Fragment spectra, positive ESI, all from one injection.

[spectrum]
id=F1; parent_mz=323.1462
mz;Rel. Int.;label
81.0331;951;C5H5O+
109.0281;408;C6H5O2+
137.0243;1069;C7H5O3+
165.0135;2136;
165.0279;335;
193.0133;10000;C9H5O5+
305.1327;3064;
305.1516;1287;
Assignment: Best ion formula, uncertain: C17H23O6+. Retention 37.9 min.
Chance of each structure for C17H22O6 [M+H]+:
- 0.15 4-(2-ethylhexoxycarbonyl)benzene-1,3-dicarboxylic acid, CCCCC(CC)COC(=O)c1ccc(C(=O)O)cc1C(=O)O
- 0.05 4-octoxycarbonylphthalic acid, CCCCCCCCOC(=O)c1ccc(C(=O)O)c(C(=O)O)c1
- 0.04 6-octoxycarbonyl-1,3-benzodioxole-5-carboxylic acid, CCCCCCCCOC(=O)c1cc2c(cc1C(=O)O)OCO2
- 0.76 something else

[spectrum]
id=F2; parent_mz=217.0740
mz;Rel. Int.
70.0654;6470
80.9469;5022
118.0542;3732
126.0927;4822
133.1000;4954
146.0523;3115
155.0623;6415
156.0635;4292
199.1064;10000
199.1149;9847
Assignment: Fragments with one fitting formula: 70.0654 C4H8N+. Often a marker: 70.0654 (proline immonium); isomers are possible. No formula scored well. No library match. Retention 37.9 min.

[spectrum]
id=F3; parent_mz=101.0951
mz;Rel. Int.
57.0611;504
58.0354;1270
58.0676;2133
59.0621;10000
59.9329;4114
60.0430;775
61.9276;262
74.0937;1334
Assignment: Best ion formula, uncertain: C6H13O+. Some main peaks are unassigned, so the spectrum may be mixed. Retention 37.9 min.

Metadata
Source given for the study: vinegar
Acquired on: Agilent 5977B,  TripleTOF5600
Material: commercial vinegar
Project: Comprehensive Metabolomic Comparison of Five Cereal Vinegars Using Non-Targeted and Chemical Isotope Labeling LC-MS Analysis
Keywords: GC-MS, LC-MS
